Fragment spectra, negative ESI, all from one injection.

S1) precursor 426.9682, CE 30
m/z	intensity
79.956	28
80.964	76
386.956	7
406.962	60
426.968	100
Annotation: Likely inorganic or metal-containing ion. Estimated probability 0.80. RT = 1.1 min

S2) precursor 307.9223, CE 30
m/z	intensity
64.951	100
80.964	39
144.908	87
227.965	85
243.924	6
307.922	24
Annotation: Likely inorganic or metal-containing ion. Estimated probability 0.80. RT = 1.1 min

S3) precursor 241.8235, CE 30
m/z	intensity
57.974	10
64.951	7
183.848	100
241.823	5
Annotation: Likely inorganic or metal-containing ion. Estimated probability 0.80. RT = 1.1 min

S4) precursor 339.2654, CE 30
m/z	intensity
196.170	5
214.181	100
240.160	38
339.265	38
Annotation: [M-H]- of C19H36N2O3; probably CUDA (internal standard), O=C(O)CCCCCCCCCCCNC(=O)NC1CCCCC1 or a near isomer. Estimated probability 0.75. RT = 1.1 min.
Annotated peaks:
  196.170 C12H22NO-
  214.181 C12H24NO2-
  339.265 precursor
Structure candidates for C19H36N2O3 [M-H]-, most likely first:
  CUDA (internal standard), O=C(O)CCCCCCCCCCCNC(=O)NC1CCCCC1 75%
  not listed 25%

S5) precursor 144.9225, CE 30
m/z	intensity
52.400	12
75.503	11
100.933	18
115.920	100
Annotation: Likely inorganic or metal-containing ion. Estimated probability 0.80. RT = 1.1 min

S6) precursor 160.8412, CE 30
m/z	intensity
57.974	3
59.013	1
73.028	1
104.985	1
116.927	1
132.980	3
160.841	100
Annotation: Likely inorganic or metal-containing ion. Estimated probability 0.80. RT = 1.1 min

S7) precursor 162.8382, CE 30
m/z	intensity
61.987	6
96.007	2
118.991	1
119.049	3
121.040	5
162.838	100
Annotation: Likely inorganic or metal-containing ion. This scan alone may not settle the call. Estimated probability 0.78. RT = 1.1 min

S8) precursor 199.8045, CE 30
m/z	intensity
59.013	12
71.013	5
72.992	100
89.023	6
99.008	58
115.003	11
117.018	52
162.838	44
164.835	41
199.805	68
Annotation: Likely inorganic or metal-containing ion. This scan alone may not settle the call. Estimated probability 0.78. The spectrum may be mixed. RT = 1.2 min

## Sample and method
Organism or sample type: Arabidopsis thaliana
MS platform: Thermo Q Exactive HF hybrid Orbitrap
Run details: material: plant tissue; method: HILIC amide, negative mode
Title: Arabidopsis Nit1 knockout metabolomics
Accession: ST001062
